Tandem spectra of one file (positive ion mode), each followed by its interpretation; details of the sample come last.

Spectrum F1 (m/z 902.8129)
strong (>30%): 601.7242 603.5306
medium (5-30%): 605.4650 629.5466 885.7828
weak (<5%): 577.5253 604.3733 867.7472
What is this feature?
Ion formula probably C57H108NO6+. Eluted at 28.1 min.

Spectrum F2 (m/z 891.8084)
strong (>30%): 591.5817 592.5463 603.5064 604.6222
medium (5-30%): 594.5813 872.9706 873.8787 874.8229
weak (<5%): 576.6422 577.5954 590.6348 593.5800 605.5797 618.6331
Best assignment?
Ion formula probably C55H107N2O6+. Another ion of the same compound would help confirm this. Eluted at 28.0 min.

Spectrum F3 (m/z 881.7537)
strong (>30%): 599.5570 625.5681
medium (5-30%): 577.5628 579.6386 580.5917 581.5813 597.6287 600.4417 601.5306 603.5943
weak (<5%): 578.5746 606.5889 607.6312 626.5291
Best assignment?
Composition C55H102NaO6+; not identified further. This scan alone may not settle the call. Eluted at 28.1 min.

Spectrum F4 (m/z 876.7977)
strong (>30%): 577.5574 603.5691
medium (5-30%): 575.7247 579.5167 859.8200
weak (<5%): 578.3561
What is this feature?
Composition C55H106NO6+; not identified further. This scan alone may not settle the call. Eluted at 28.1 min.

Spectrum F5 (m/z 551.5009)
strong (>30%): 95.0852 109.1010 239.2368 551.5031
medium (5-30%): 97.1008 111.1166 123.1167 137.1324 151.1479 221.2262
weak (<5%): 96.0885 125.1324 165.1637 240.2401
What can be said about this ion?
Composition C35H67O4+; not identified further. Likely class: Glycerolipids. (p = 1.00). Eluted at 28.1 min.
Fragment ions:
- 551.5031: C35H67O4+ (precursor)
- 239.2368: C16H31O+
- 221.2262: C16H29+
- 165.1637: C12H21+
- 151.1479: C11H19+
- 137.1324: C10H17+
- 125.1324: C9H17+
- 123.1167: C9H15+
- 111.1166: C8H15+
- 109.1010: C8H13+
- 97.1008: C7H13+
- 95.0852: C7H11+

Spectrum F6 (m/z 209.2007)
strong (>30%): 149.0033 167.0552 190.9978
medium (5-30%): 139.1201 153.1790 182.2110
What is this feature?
Composition C13H25N2+; not identified further. This scan alone may not settle the call. Much of the strong signal is not assigned to this ion. Eluted at 28.8 min.

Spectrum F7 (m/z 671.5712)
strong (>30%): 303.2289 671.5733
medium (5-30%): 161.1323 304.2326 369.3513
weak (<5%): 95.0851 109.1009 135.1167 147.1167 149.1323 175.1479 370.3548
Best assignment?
A weak lead: CE 18:2, C45H76O2, [M+Na]+. (p = 0.57). Eluted at 28.3 min.
Fragment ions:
- 671.5733: C45H76NaO2+ (precursor)
- 369.3513: C27H45+
- 303.2289: C18H32NaO2+
- 161.1323: C12H17+
- 147.1167: C11H15+

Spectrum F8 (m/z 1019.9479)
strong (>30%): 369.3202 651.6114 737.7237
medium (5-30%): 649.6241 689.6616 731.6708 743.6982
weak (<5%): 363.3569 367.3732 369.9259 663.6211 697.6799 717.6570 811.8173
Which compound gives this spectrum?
Ion formula probably C72H123O2+. This scan alone may not settle the call. Much of the strong signal is not assigned to this ion. Eluted at 29.1 min.

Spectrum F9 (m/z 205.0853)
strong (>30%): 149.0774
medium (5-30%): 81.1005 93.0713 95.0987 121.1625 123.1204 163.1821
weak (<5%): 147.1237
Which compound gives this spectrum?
Composition C12H13O3+; not identified further. This scan alone may not settle the call. Much of the strong signal is not assigned to this ion. Eluted at 28.4 min.

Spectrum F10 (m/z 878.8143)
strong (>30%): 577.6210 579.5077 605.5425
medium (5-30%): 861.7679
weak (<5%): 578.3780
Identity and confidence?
Composition C55H108NO6+; not identified further. This scan alone may not settle the call. Eluted at 28.7 min.

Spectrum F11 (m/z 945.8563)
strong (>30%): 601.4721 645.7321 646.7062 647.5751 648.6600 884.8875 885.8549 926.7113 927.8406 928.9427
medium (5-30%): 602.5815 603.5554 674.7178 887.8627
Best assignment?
Ion formula probably C59H113N2O6+. Another ion of the same compound would help confirm this. Eluted at 28.6 min.

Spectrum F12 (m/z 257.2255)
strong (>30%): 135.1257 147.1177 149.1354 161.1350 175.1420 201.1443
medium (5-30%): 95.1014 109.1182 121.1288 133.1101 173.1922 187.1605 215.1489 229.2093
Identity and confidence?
Composition C19H29+; not identified further. This scan alone may not settle the call. Much of the strong signal is not assigned to this ion. Eluted at 28.4 min.

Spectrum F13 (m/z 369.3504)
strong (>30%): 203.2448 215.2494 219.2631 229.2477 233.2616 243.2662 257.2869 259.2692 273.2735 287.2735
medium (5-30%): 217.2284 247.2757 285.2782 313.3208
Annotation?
Ion formula probably C27H45+. This scan alone may not settle the call. Much of the strong signal is not assigned to this ion. Eluted at 28.9 min.

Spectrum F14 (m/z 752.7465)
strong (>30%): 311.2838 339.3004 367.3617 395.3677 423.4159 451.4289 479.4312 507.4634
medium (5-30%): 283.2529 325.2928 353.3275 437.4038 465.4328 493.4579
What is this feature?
Ion formula probably C48H98NO4+. This scan alone may not settle the call. Much of the strong signal is not assigned to this ion. Eluted at 29.0 min.

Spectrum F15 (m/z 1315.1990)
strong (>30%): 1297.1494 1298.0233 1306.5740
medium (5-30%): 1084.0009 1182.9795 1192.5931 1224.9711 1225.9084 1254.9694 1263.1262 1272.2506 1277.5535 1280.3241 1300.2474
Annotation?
Ion formula probably C90H156NO4+. Another ion of the same compound would help confirm this. Eluted at 28.4 min.

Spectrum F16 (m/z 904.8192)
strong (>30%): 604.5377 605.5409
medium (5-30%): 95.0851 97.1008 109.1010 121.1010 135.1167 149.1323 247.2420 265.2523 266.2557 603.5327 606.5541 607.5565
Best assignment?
Ion formula probably C57H108NO6+. The selected precursor is its M+2 isotope peak. Eluted at 28.0 min.

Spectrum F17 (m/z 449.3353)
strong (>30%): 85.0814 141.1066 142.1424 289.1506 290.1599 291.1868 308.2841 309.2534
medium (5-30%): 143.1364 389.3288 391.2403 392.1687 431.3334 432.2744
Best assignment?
Ion formula probably C26H45N2O4+. This scan alone may not settle the call. Much of the strong signal is not assigned to this ion. Eluted at 28.9 min.

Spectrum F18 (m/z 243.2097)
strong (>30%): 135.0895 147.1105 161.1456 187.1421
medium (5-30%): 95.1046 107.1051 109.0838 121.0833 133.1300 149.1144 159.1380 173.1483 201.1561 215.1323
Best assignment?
Composition C18H27+; not identified further. This scan alone may not settle the call. Much of the strong signal is not assigned to this ion. Eluted at 28.3 min.

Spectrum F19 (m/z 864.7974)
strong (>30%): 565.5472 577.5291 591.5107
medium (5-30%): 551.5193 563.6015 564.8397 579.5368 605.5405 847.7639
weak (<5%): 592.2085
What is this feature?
Composition C54H106NO6+; not identified further. This scan alone may not settle the call. Eluted at 28.3 min.

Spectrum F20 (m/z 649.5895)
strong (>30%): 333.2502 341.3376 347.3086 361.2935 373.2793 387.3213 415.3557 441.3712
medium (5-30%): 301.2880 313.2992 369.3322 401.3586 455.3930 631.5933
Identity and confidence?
Ion formula probably C45H77O2+. This scan alone may not settle the call. Much of the strong signal is not assigned to this ion. Eluted at 28.4 min.

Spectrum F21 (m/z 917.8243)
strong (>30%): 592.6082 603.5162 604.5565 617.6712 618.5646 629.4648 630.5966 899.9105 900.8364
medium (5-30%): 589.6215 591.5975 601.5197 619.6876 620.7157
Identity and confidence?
Ion formula probably C57H109N2O6+. This scan alone may not settle the call. Eluted at 28.1 min.

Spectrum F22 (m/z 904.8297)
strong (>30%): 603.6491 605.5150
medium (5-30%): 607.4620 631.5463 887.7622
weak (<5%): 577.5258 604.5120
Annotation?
Ion formula probably C57H110NO6+. Eluted at 28.7 min.

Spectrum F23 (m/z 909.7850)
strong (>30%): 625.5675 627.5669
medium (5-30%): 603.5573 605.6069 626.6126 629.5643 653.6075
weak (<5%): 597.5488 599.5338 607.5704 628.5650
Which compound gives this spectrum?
Composition C57H106NaO6+; not identified further. This scan alone may not settle the call. Eluted at 28.8 min.

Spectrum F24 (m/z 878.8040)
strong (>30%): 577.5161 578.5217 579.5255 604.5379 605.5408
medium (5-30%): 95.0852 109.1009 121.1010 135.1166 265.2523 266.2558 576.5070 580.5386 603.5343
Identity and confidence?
Ion formula probably C55H106NO6+. The selected precursor is its M+2 isotope peak. Eluted at 28.1 min.

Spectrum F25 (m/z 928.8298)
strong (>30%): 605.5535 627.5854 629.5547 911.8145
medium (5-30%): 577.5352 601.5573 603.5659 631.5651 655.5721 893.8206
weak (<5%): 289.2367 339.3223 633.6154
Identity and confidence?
Composition C59H110NO6+; not identified further. This scan alone may not settle the call. Eluted at 28.2 min.

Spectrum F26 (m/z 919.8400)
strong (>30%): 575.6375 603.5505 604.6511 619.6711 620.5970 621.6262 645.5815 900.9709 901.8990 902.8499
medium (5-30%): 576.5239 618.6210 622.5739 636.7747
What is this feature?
Composition C57H111N2O6+; not identified further. Another ion of the same compound would help confirm this. Eluted at 28.6 min.

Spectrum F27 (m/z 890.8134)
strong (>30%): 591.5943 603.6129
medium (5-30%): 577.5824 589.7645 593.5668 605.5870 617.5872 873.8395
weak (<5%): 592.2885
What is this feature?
Composition C56H108NO6+; not identified further. Likely class: Glycerolipids. This scan alone may not settle the call. (p = 0.98). Eluted at 28.3 min.
Fragment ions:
- 617.5872: C41H77O3+
- 605.5870: C40H77O3+

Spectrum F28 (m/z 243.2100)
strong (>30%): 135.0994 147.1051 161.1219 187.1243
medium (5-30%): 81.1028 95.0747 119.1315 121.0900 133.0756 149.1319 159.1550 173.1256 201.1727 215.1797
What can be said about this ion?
Composition C18H27+; not identified further. This scan alone may not settle the call. Much of the strong signal is not assigned to this ion. Eluted at 29.1 min.

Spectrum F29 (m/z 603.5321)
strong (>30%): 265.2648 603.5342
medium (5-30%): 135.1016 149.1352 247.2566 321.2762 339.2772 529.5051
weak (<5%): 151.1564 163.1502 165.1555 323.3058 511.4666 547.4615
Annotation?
Ion formula probably C39H71O4+. This scan alone may not settle the call. Much of the strong signal is not assigned to this ion. Eluted at 28.0 min.

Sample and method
Source: Homo sapiens
Material: plasma
Method: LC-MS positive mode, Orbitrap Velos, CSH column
Extract: modified Folch chloroform/methanol
Study: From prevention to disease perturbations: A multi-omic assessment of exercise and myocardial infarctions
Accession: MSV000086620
